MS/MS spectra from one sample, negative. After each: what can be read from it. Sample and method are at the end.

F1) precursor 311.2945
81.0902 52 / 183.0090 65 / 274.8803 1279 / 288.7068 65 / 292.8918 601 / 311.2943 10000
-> C20H39O2-; most likely C20H40O2 as [M-H]-. No structure assigned. Eluted at 3.9 min. Energy setting: 30.

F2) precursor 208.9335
126.9996 7700 / 154.9455 7021 / 166.9101 1868 / 172.9561 10000 C7H3Cl2O- loss of HCl
-> C7H4Cl3O-; most likely C7H5Cl3O as [M-H]-. No structure assigned. A better scan would help confirm this. Eluted at 3.9 min. Energy setting: 30.

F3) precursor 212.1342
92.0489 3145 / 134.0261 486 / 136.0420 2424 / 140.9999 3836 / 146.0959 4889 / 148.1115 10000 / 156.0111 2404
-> No annotation. The spectrum may be mixed. Eluted at 3.9 min. Energy setting: 30.

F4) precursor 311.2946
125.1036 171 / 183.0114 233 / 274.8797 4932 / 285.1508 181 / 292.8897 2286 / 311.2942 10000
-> C20H39O2-; most likely C20H40O2 as [M-H]-. No structure assigned. The spectrum may be mixed. Eluted at 3.9 min. Energy setting: 30.

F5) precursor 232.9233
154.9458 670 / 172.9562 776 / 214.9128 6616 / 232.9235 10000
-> Reads as inorganic or metal-containing ion. Eluted at 3.9 min. Energy setting: 30.

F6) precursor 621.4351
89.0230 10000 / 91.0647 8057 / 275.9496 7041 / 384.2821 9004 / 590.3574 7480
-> Tentatively Daucosterol, CCC(CCC(C)C1CCC2C3CC=C4CC(OC5OC(CO)C(O)C(O)C5O)CCC4(C)C3CCC12C)C(C)C or a related isomer (C35H60O6, [M+HCOO]-). Some main peaks are unassigned, so the spectrum may be mixed. Eluted at 3.9 min. Energy setting: 30.

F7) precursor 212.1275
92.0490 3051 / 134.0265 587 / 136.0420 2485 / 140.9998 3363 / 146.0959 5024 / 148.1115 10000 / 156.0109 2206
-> Precursor loses CH2O2 + H2O to 148.1115. The spectrum may be mixed. Eluted at 3.8 min. Energy setting: 30.

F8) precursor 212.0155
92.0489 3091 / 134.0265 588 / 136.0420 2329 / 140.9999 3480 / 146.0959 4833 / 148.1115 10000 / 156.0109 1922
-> No confident match or formula. The spectrum may be mixed. Eluted at 3.9 min. Energy setting: 30.

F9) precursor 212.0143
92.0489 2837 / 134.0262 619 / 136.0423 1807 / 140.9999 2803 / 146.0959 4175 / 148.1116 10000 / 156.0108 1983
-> No confident match or formula. The spectrum may be mixed. Eluted at 3.8 min. Energy setting: 30.

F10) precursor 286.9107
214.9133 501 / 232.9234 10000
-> Reads as inorganic or metal-containing ion. A better scan would help confirm this. Eluted at 3.9 min. Energy setting: 30.

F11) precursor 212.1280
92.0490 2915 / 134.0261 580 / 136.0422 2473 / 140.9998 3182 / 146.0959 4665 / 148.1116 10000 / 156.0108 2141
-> Precursor loses CH2O2 + H2O to 148.1116. The spectrum may be mixed. Eluted at 3.8 min. Energy setting: 30.

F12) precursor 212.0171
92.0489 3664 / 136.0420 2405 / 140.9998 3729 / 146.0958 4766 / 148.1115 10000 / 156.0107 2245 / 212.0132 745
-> Unknown. The spectrum may be mixed. Eluted at 3.9 min. Energy setting: 30.

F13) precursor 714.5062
78.9574 594 O3P- / 152.9943 2283 C3H6O5P- / 255.2318 10000 C16H31O2- / 279.2318 1453 C18H31O2- / 458.2632 488 C23H41NO6P- / 714.5060 5840 precursor
-> C39H73NO8P-; most likely C39H74NO8P as [M-H]-. No structure assigned. Eluted at 3.8 min. Energy setting: 30.
Structure candidates for C39H74NO8P [M-H]-, most likely first: LNAPE 16:0/N-18:2, CCCCCC=CCC=CCCCCCCCC(=O)NCCOP(=O)(O)OCC(O)COC(=O)CCCCCCCCCCCCCCC, p=17% | CCCC=CCC=CCCCCCCCC(=O)NCCOP(=O)(O)OCC(O)COC(=O)CCCCCCCCCCCCCCCCC, p=4% | CCCCC=CCC=CCCCCCCCC(=O)NCCOP(=O)(O)OCC(O)COC(=O)CCCCCCCCCCCCCCCC, p=4% | CCCCCCC=CCC=CCCCCCCCC(=O)NCCOP(=O)(O)OCC(O)COC(=O)CCCCCCCCCCCCCC, p=4% | other, p=71%

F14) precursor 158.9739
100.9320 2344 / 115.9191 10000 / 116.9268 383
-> Reads as inorganic or metal-containing ion. Eluted at 3.8 min. Energy setting: 30.

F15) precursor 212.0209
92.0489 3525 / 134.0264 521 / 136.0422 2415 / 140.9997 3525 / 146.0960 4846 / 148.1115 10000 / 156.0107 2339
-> Unassigned. The spectrum may be mixed. Eluted at 3.8 min. Energy setting: 30.

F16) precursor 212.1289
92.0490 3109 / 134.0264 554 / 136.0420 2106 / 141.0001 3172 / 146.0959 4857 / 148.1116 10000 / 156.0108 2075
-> Precursor loses CH2O2 + H2O to 148.1116. Eluted at 3.9 min. Energy setting: 30.

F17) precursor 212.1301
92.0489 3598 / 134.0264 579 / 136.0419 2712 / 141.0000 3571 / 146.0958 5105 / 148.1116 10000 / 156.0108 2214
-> Not annotated. The spectrum may be mixed. Eluted at 3.9 min. Energy setting: 30.

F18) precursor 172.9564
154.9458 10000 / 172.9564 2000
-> Tentative composition C7H3Cl2O-. Possibly formed in the source. Eluted at 3.8 min. Energy setting: 30.

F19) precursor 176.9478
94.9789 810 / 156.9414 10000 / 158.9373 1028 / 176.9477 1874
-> Precursor loses H2O to 158.9373, HF to 156.9414. Eluted at 3.9 min. Energy setting: 30.

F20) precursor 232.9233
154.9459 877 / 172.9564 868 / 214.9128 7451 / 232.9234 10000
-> Reads as inorganic or metal-containing ion. Eluted at 3.8 min. Energy setting: 30.

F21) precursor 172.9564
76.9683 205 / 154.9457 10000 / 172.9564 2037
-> Tentative composition C7H3Cl2O-. Possibly formed in the source. Eluted at 3.8 min. Energy setting: 30.

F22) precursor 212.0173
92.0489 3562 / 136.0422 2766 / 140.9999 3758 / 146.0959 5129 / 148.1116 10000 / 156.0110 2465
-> No annotation. The spectrum may be mixed. Eluted at 3.8 min. Energy setting: 30.

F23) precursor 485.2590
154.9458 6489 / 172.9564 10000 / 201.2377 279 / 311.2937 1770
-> Candidate ion formulas, none certain: C22H45O7S2- (89% of fragment height). Eluted at 3.8 min. Energy setting: 30.

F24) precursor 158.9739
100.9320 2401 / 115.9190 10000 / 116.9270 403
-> Reads as inorganic or metal-containing ion. Eluted at 3.9 min. Energy setting: 30.

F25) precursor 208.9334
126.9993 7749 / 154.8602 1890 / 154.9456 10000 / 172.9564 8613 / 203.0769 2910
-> Reads as inorganic or metal-containing ion. Eluted at 3.8 min. Energy setting: 30.

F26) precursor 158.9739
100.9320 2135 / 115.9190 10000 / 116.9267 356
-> Reads as inorganic or metal-containing ion. Eluted at 3.8 min. Energy setting: 30.

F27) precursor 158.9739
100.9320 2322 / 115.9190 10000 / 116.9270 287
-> Reads as inorganic or metal-containing ion. Eluted at 3.9 min. Energy setting: 30.

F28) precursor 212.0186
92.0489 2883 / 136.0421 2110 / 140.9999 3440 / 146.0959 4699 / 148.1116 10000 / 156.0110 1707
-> No confident match or formula. The spectrum may be mixed. Eluted at 3.9 min. Energy setting: 30.

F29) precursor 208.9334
103.9678 1990 / 126.9995 7603 / 154.9458 3416 / 172.9564 10000 C7H3Cl2O- loss of HCl
-> C7H4Cl3O-; most likely C7H5Cl3O as [M-H]-. No structure assigned. A better scan would help confirm this. Eluted at 3.9 min. Energy setting: 30.

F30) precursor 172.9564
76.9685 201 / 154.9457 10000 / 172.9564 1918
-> Tentative composition C7H3Cl2O-. Possibly formed in the source. Eluted at 3.9 min. Energy setting: 30.

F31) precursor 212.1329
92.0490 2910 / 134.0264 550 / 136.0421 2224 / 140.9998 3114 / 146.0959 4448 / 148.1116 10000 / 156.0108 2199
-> Not annotated. The spectrum may be mixed. Eluted at 3.8 min. Energy setting: 30.

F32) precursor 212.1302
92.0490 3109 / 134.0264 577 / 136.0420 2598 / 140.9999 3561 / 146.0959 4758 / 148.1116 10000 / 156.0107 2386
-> No annotation. The spectrum may be mixed. Eluted at 3.8 min. Energy setting: 30.

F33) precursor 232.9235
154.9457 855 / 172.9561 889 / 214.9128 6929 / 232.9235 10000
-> Reads as inorganic or metal-containing ion. Eluted at 3.9 min. Energy setting: 30.

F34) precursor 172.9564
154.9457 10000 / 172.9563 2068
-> Tentative composition C7H3Cl2O-. Possibly formed in the source. Eluted at 3.9 min. Energy setting: 30.

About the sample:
Organism or sample type: Homo sapiens
Mass spectrometer: Thermo Q Exactive Plus Orbitrap
Sample metadata: method: CSH, negative mode; time: time point 14; material: jejunum lumen supernatant; factor: Time point 14
Data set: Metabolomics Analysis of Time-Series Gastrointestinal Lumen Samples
